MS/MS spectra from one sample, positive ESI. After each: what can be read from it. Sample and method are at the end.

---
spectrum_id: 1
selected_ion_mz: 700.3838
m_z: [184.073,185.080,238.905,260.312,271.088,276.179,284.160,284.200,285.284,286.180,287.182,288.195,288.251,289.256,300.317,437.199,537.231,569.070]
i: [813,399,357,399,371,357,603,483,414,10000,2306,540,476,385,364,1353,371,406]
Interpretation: No formula scored well. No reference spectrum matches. It comes off at 368 s.

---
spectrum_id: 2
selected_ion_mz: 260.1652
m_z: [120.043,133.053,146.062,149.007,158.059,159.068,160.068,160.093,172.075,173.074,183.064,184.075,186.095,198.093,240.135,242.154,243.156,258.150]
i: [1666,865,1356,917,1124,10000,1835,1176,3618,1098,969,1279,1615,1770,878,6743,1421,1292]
assignment: [null,null,null,null,"C10H8NO+ (loss of C6H14O)",null,null,null,"C11H10NO+ (loss of C5H12O)",null,null,null,null,"C13H12NO+ (loss of C3H10O)",null,"C16H20NO+ (loss of H2O)",null,null]
Interpretation: Ion C16H22NO2+, likely [M+H]+ of C16H21NO2; structure open. Class: Quinolines and derivatives. It comes off at 267 s.
Structure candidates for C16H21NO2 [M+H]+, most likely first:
2-(7-hydroxyheptyl)-1H-quinolin-4-one, O=c1cc(CCCCCCCO)[nH]c2ccccc12 13%
something else 87%

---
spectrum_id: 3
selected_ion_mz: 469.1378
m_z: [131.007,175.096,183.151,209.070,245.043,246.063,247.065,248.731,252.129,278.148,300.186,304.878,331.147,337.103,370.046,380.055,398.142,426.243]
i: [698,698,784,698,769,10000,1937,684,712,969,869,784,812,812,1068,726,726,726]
assignment: [null,null,null,null,null,"C13H9N3NaO+",null,null,null,null,null,null,null,null,null,null,"C26H16N5+ (loss of H2NNaO2)",null]
Interpretation: Ion formula probably C26H18N6NaO2+. Another ion of the same compound would help confirm this. It comes off at 260 s.

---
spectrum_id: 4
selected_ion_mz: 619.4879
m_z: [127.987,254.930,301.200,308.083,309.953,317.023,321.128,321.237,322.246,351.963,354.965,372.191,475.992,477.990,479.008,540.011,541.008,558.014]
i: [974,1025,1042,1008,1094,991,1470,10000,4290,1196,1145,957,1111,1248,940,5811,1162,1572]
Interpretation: Ion formula probably C36H68NaO6+. A better scan would help confirm this. It comes off at 432 s.

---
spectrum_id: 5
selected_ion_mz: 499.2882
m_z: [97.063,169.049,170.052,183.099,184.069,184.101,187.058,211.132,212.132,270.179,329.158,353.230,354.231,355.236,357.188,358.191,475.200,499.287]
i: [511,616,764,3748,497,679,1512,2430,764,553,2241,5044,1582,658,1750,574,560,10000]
assignment: ["C4H10NaO+","C8H9O4+",null,"C8H16NaO3+",null,null,"C6H12NaO5+",null,null,null,null,"C18H34NaO5+ (loss of C6H10O4)",null,null,"C16H30NaO7+ (loss of C8H14O2)",null,null,"C24H44NaO9+ (precursor)"]
Interpretation: Tentatively CCCCCCCC(CC(=O)O)OC(=O)CC(CCCCC)OC1OC(C)C(O)C(O)C1O or a related isomer (C24H44O9, [M+Na]+). Class: Fatty Acyls. It comes off at 402 s.
Structure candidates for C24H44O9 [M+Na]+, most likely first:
CCCCCCCC(CC(=O)O)OC(=O)CC(CCCCC)OC1OC(C)C(O)C(O)C1O 14%
CCCCCCCC(CC(=O)OC(CCCCC)CC(=O)O)OC1OC(C)C(O)C(O)C1O (in silico) 5%
something else 81%

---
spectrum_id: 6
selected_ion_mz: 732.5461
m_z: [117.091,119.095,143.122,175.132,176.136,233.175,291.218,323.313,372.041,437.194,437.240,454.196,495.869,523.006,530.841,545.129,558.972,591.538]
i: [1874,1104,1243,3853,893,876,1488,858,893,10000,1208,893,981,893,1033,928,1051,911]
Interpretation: Ion formula probably C36H78NO13+. Some main peaks are unassigned, so the spectrum may be mixed. It comes off at 370 s.

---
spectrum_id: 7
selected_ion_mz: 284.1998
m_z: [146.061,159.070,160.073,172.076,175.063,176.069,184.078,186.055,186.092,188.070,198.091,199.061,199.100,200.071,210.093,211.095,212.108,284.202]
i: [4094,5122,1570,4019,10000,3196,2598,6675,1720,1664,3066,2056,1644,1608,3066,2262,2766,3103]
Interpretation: The ion is C19H26NO+. A better scan would help confirm this. Some main peaks are unassigned, so the spectrum may be mixed. It comes off at 387 s.

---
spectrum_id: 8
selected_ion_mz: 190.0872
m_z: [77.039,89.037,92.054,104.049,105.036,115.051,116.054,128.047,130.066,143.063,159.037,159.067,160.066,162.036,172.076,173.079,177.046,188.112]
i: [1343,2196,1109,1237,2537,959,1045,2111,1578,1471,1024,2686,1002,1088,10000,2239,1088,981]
assignment: ["C6H5+ (loss of C5H7NO2)","C7H5+ (loss of C4H7NO2)",null,"C7H6N+ (loss of C4H6O2)",null,null,null,null,"C9H8N+ (loss of C2H4O2)",null,null,null,null,null,"C11H10NO+ (loss of H2O)",null,null,null]
Interpretation: Ion C11H12NO2+, likely [M+H]+ of C11H11NO2; structure open. It comes off at 213 s.
Structure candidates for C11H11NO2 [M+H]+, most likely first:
2-(2-hydroxyethyl)-1H-quinolin-4-one, O=c1cc(CCO)[nH]c2ccccc12 29%
something else 71%

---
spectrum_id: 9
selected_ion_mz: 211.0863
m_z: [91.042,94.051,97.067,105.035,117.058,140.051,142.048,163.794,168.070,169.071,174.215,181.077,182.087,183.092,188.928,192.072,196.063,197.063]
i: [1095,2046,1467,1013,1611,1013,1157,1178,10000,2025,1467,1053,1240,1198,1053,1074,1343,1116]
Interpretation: Ion C13H11N2O+, likely [M+H]+ of C13H10N2O; structure open. It comes off at 152 s.

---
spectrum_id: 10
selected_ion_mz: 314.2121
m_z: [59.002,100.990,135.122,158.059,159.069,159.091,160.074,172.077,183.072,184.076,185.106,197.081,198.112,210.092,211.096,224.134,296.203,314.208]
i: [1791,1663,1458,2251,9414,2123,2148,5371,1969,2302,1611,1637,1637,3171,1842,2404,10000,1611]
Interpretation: Ion formula probably C20H28NO2+. Some main peaks are unassigned, so the spectrum may be mixed. It comes off at 341 s.

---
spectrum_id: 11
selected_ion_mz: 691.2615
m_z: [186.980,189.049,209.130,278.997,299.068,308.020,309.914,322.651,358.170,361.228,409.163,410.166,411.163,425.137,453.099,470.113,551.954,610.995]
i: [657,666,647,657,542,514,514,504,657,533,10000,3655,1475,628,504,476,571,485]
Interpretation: Ion formula probably C32H44NaO15+. A better scan would help confirm this. It comes off at 341 s.

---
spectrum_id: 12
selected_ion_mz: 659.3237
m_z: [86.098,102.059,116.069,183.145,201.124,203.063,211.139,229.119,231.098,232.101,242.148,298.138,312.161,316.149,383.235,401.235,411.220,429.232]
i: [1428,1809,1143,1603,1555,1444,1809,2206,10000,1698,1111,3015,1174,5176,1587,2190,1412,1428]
assignment: [null,null,null,null,"C9H17N2O3+",null,"C6H19N4O4+",null,null,null,"C6H20N5O5+",null,"C19H22NO3+","C13H22N3O6+",null,null,null,null]
Interpretation: Ion formula probably C28H47N6O12+. It comes off at 193 s.

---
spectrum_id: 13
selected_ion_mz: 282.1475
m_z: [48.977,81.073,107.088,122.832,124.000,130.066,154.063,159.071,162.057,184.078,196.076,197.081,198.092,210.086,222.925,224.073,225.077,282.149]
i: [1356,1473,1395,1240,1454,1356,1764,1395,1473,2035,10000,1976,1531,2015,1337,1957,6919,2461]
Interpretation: Ion formula probably C18H20NO2+. Some main peaks are unassigned, so the spectrum may be mixed. It comes off at 356 s.

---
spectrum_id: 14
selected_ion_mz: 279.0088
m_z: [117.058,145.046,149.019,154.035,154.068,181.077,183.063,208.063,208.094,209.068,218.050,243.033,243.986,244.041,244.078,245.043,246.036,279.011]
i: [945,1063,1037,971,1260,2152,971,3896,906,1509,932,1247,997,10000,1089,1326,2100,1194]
assignment: [null,null,null,null,null,"C12H9N2+ (loss of CCl2O)",null,null,null,null,null,"C13H8ClN2O+ (loss of HCl)",null,null,null,null,null,"C13H9Cl2N2O+ (precursor)"]
Interpretation: Ion C13H9Cl2N2O+, likely [M+H]+ of C13H8Cl2N2O; structure open. It comes off at 301 s.

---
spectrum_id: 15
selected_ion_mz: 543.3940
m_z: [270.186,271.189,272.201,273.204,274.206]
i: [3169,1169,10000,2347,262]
assignment: ["C18H24NO+",null,"C18H26NO+",null,null]
Interpretation: Ion formula probably C36H51N2O2+. It comes off at 375 s.

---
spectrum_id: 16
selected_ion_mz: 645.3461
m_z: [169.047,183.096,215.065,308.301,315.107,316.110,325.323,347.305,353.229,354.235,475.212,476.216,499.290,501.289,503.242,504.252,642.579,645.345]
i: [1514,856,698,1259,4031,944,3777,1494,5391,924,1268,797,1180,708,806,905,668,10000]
assignment: ["C6H10NaO4+",null,null,null,null,null,null,null,null,null,"C20H36NaO11+ (loss of C10H18O2)",null,null,null,"C22H40NaO11+ (loss of C8H14O2)",null,null,"C30H54NaO13+ (precursor)"]
Interpretation: Ion formula probably C30H54NaO13+. A better scan would help confirm this. It comes off at 378 s.

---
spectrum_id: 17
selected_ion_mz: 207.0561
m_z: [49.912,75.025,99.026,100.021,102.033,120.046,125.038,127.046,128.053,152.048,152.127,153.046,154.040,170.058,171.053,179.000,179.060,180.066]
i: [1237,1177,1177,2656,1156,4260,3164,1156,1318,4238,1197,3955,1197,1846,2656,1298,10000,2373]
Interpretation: Ion formula probably C13H7N2O+. It comes off at 289 s.

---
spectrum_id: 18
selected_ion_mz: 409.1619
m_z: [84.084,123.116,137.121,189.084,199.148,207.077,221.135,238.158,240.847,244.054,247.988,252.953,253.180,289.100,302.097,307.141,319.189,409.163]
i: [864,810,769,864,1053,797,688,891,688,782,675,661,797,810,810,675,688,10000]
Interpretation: Ion formula probably C22H26NaO6+. A better scan would help confirm this. It comes off at 336 s.

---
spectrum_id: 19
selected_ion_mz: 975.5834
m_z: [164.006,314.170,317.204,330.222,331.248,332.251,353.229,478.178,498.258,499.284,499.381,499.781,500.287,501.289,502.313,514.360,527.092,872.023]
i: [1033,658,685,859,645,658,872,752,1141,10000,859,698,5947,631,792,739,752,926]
assignment: [null,null,null,null,"C18H35O5+",null,null,null,null,null,"C32H51O4+",null,null,null,null,null,null,null]
Interpretation: Tentatively CCCCCCCC(CC(=O)O)OC(=O)CC(CCCCC)OC1OC(C)C(O)C(O)C1O or a related isomer (C24H44O9, [2M+Na]+). Class: Fatty Acyls. Another ion of the same compound would help confirm this. It comes off at 404 s.

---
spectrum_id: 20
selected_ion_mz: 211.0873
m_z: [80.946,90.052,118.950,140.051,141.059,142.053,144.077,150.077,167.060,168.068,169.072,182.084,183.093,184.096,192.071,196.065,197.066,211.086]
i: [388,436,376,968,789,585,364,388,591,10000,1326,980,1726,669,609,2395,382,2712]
assignment: [null,null,null,null,null,null,null,null,"C11H7N2+ (loss of C2H4O)",null,null,null,"C12H11N2+ (loss of CO)",null,null,null,null,"C13H11N2O+ (precursor)"]
Interpretation: Ion C13H11N2O+, likely [M+H]+ of C13H10N2O; structure open. A better scan would help confirm this. It comes off at 50 s.
Structure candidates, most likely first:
Pyocyanin, C[n+]1c2ccccc2nc2c([O-])cccc21 as [M+H]+ 19%
1-Methoxyphenazine, COc1cccc2nc3ccccc3nc12 as [M+H]+ 11%
C[n+]1c2ccccc2nc2cc(O)ccc21 as [M]+ 10%
something else 60%

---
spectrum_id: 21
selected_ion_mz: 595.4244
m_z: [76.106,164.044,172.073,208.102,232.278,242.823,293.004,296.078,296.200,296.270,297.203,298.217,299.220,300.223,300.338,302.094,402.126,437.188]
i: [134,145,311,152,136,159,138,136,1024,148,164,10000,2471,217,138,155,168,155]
assignment: [null,null,null,null,null,null,null,null,"C20H26NO+",null,null,"C20H28NO+",null,null,null,null,null,null]
Interpretation: Ion formula probably C40H55N2O2+. Class: Quinolines and derivatives. It comes off at 394 s.

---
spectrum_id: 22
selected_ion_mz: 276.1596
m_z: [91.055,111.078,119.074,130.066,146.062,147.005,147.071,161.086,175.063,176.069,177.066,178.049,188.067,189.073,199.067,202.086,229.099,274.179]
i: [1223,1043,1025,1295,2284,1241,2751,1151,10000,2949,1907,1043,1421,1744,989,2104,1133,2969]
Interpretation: Ion C16H22NO3+, likely [M+H]+ of C16H21NO3; structure open. It comes off at 426 s.

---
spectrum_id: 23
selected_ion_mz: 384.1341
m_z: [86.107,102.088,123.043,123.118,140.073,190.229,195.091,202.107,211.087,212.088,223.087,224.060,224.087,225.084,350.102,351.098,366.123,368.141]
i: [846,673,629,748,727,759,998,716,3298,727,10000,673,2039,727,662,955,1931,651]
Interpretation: Neutral losses: H2O to 366.123. By mass alone: 123.118 C9H15+. No formula scored well. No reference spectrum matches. It comes off at 241 s.

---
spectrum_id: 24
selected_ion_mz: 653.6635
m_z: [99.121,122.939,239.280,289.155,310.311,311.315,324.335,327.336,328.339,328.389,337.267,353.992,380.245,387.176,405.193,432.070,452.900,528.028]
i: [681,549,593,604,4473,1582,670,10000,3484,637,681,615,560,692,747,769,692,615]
assignment: [null,null,null,null,"C20H40NO+",null,"C20H42N3+","C20H43N2O+",null,null,null,null,null,null,null,null,null,null]
Interpretation: Ion formula probably C40H85N4O2+. A better scan would help confirm this. It comes off at 407 s.

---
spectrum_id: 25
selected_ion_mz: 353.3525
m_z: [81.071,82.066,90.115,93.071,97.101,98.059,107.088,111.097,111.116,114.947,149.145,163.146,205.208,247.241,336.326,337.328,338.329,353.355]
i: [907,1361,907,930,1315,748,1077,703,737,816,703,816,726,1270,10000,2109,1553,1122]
assignment: [null,"C5H8N+",null,"C7H9+","C7H13+","C5H8NO+",null,null,"C8H15+",null,null,null,null,null,"C22H42NO+ (loss of NH3)",null,null,"C22H45N2O+ (precursor)"]
Interpretation: Ion C22H45N2O+, likely [M+H]+ of C22H44N2O; structure open. Class: Fatty Acyls. It comes off at 415 s.

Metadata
Species named by the depositors: Homo sapiens
Instrument: maXis
Study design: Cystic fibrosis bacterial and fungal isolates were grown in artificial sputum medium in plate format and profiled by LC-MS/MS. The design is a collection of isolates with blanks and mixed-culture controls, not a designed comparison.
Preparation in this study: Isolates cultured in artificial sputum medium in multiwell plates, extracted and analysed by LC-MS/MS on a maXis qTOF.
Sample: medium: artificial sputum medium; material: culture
Study: CF Strains ASM Media
